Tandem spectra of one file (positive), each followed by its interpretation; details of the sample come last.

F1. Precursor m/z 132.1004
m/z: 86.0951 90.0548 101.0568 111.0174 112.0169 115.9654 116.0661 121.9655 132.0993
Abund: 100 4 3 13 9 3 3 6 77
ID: Neutral losses: CH2O2 to 86.0951. Small ions: 86.0951 C5H12N+. Commonly read as 86.0951 (leucine or isoleucine immonium), though other structures fit. No confident formula. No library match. RT 638 s.

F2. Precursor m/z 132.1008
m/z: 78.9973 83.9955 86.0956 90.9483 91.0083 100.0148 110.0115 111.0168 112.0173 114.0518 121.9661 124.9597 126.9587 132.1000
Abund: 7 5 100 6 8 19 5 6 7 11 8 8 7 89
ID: C6H14NO2+; most likely C6H13NO2 as [M+H]+. No structure assigned. Likely class: Carboxylic acids and derivatives. This scan alone may not settle the call. (p = 0.91). RT 639 s.
Annotated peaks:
  86.0956 C5H12N+ (loss of CH2O2)
  132.1000 C6H14NO2+ precursor
Chance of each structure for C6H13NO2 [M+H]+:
  0.45 Leucine, CC(C)CC(N)C(=O)O
  0.09 Isoleucine, CCC(C)C(N)C(=O)O
  0.46 something else

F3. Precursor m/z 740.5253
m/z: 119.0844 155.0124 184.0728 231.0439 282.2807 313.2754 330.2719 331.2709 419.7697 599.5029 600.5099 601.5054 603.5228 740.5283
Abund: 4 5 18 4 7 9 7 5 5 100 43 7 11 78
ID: Neutral losses: C2H8NO4P to 599.5029. No confident formula. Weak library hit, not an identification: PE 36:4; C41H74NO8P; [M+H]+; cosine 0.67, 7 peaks. RT 631 s.

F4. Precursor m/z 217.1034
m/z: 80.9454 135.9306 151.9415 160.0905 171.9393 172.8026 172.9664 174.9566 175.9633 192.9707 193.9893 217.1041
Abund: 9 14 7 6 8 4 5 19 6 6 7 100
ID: Reads as inorganic or metal-containing ion. This scan alone may not settle the call. (p = 0.67). RT 649 s.

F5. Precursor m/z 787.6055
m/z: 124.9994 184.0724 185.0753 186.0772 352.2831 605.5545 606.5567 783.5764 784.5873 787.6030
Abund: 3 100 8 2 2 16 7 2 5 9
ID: Best ion formula, uncertain: C44H85NO8P+. The selected precursor is its M+1 isotope peak. (p = 0.71). RT 647 s.

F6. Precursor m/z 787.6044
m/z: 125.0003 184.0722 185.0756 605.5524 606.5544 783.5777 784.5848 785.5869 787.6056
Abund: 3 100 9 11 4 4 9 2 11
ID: The ion is C44H85NO8P+. The selected precursor is its M+1 isotope peak. (p = 0.95). RT 646 s.

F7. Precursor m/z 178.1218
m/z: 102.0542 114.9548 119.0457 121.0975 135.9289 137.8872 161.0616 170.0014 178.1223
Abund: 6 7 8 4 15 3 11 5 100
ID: The ion is C11H16NO+. This scan alone may not settle the call. RT 638 s.

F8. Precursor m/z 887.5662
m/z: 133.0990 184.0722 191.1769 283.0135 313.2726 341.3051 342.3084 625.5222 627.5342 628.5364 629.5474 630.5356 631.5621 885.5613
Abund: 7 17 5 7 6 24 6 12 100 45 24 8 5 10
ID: A weak lead: PI 38:4, C47H83O13P, [M+H]+. (p = 0.59). RT 628 s.
Annotated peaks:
  184.0722 C9H12O4+•
  191.1769 C14H23+
  283.0135 C15H8O4P+
  313.2726 C19H37O3+
  341.3051 C21H41O3+
  627.5342 C41H71O4+
  629.5474 C41H73O4+
  631.5621 C41H75O4+

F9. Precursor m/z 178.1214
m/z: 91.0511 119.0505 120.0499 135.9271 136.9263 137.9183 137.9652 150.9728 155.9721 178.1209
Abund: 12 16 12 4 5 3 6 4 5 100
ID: Best ion formula, uncertain: C11H16NO+. RT 649 s.

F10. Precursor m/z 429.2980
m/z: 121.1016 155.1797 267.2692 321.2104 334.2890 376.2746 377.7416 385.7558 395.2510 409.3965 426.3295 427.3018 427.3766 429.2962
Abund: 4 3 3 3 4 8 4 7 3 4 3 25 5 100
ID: Small ions: 121.1016 C9H13+. No confident formula. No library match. RT 628 s.

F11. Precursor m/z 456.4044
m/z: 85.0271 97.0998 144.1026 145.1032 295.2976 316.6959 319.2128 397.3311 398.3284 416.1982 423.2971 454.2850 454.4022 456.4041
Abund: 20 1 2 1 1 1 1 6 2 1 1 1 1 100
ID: The ion is C27H54NO4+. Likely class: Fatty Acyls. This scan alone may not settle the call. (p = 0.97). RT 621 s.
Annotated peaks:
  85.0271 C4H5O2+
  295.2976 C20H39O+ (loss of C7H15NO3)
  397.3311 C24H45O4+ (loss of C3H9N)
  456.4041 C27H54NO4+ precursor

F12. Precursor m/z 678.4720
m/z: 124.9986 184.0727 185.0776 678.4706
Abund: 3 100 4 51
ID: The ion is C35H69NO9P+. Likely class: Glycerophospholipids. This scan alone may not settle the call. (p = 0.95). RT 630 s.
Annotated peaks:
  184.0727 C5H15NO4P+
  678.4706 C35H69NO9P+ precursor

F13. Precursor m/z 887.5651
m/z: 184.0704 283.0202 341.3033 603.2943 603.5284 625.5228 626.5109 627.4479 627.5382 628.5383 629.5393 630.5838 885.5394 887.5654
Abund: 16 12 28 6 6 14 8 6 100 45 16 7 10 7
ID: Best ion formula, uncertain: C47H84O13P+. RT 614 s.

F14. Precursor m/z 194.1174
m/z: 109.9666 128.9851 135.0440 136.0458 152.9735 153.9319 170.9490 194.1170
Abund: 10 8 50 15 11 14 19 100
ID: Best ion formula, uncertain: C11H16NO2+. RT 648 s.

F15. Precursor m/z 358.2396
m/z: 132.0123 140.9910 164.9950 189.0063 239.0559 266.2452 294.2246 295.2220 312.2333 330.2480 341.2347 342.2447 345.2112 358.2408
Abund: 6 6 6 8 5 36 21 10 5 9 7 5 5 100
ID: Neutral losses: CH2O2 to 312.2333. Ranked ion formulas (unconfirmed): C19H36NO3S+ (37% of fragment height). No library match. RT 623 s.

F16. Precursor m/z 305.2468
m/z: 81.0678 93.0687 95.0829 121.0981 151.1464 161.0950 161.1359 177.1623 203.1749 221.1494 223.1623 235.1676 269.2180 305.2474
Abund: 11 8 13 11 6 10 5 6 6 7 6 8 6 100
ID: The ion is C20H33O2+. RT 622 s.

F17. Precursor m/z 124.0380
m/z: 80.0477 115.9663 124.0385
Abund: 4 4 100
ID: Best ion formula, uncertain: C6H6NO2+. This scan alone may not settle the call. RT 622 s.

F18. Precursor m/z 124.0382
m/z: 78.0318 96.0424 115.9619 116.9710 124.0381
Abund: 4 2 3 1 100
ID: The ion is C6H6NO2+. This scan alone may not settle the call. RT 625 s.

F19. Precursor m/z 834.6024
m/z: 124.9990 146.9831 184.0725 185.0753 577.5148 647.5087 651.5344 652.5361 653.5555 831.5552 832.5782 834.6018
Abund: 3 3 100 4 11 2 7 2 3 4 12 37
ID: C48H85NO8P+; most likely C48H84NO8P as [M+H]+. No structure assigned. Likely class: Glycerophospholipids. (p = 0.94). RT 648 s.
Annotated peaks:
  184.0725 C5H15NO4P+
  577.5148 C37H69O4+
  834.6018 C48H85NO8P+ precursor

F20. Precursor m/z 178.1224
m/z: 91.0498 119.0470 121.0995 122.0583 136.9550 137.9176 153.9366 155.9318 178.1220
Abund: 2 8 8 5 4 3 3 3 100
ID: C11H16NO+; most likely C11H15NO as [M+H]+. No structure assigned. RT 642 s.

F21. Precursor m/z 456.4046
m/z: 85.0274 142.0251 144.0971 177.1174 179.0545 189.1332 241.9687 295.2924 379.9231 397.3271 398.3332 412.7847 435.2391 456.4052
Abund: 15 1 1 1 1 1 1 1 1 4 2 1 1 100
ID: The ion is C27H54NO4+. This scan alone may not settle the call. (p = 0.97). RT 624 s.
Annotated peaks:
  85.0274 C4H5O2+
  397.3271 C24H45O4+ (loss of C3H9N)
  456.4052 C27H54NO4+ precursor

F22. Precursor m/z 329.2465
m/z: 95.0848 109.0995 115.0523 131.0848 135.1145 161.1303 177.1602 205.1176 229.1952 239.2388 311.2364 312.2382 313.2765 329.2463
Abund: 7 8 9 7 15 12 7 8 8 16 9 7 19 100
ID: The ion is C22H33O2+. RT 616 s.

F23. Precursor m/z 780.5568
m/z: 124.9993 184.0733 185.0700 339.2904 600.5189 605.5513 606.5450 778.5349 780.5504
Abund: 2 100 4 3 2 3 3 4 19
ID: C44H79NO8P+; most likely C44H78NO8P as [M+H]+. No structure assigned. Likely class: Glycerophospholipids. (p = 0.80). RT 614 s.

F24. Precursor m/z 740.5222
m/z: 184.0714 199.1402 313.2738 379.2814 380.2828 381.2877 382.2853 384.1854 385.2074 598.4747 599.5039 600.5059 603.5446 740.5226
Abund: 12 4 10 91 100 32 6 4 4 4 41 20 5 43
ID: Best ion formula, uncertain: C41H75NO8P+. (p = 0.70). RT 626 s.
Annotated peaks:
  184.0714 C5H15NO4P+
  379.2814 C23H39O4+
  599.5039 C39H67O4+ (loss of C2H8NO4P)
  740.5226 C41H75NO8P+ precursor

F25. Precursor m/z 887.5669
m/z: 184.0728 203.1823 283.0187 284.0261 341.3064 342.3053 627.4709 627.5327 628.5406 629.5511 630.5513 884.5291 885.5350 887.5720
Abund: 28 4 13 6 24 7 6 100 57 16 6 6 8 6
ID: A weak lead: PI 38:4, C47H83O13P, [M+H]+. (p = 0.60). RT 643 s.
Annotated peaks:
  184.0728 C9H12O4+•
  283.0187 C8H12O9P+
  627.4709 C36H68O6P+
  627.5327 C41H71O4+
  628.5406 C41H72O4+•
  629.5511 C41H73O4+

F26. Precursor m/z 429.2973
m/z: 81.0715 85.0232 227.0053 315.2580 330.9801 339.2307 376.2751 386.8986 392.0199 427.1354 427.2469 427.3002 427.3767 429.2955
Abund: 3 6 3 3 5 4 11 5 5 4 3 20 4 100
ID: No confident formula. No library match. RT 629 s.

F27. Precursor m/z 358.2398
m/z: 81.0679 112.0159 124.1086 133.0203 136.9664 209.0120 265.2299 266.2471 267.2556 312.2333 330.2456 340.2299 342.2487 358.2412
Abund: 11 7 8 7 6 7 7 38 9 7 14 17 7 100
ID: Neutral losses: H2O to 340.2299, CO to 330.2456, CH2O2 to 312.2333. Ranked ion formulas (unconfirmed): C19H36NO3S+ (42% of fragment height). The first would be C19H35NO3S as [M+H]+. Under C19H36NO3S+: peaks explained: 340.2299 C19H34NO2S+, 330.2456 C18H36NO2S+, 312.2333 C18H34NOS+, 266.2471 C17H32NO+. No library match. RT 620 s.

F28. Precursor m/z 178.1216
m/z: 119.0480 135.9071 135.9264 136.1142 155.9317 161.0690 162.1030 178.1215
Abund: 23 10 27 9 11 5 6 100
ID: Best ion formula, uncertain: C11H16NO+. This scan alone may not settle the call. RT 641 s.

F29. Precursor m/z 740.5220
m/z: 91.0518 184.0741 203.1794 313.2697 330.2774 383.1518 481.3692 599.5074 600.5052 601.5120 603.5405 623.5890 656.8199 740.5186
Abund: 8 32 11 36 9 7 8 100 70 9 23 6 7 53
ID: The ion is C41H75NO8P+. Likely class: Glycerophospholipids. (p = 1.00). RT 625 s.
Annotated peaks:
  184.0741 C12H10NO+
  203.1794 C15H23+
  313.2697 C19H37O3+
  330.2774 C22H36NO+
  600.5052 C35H71NO4P+ (loss of C6H4O4)
  740.5186 C41H75NO8P+ precursor

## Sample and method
Organism or sample type: Mus musculus
Instrument: maXis
Study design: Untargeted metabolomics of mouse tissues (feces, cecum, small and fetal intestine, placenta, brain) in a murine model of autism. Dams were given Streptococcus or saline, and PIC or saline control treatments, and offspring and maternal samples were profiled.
Project: CalTech murine model autism study
Repository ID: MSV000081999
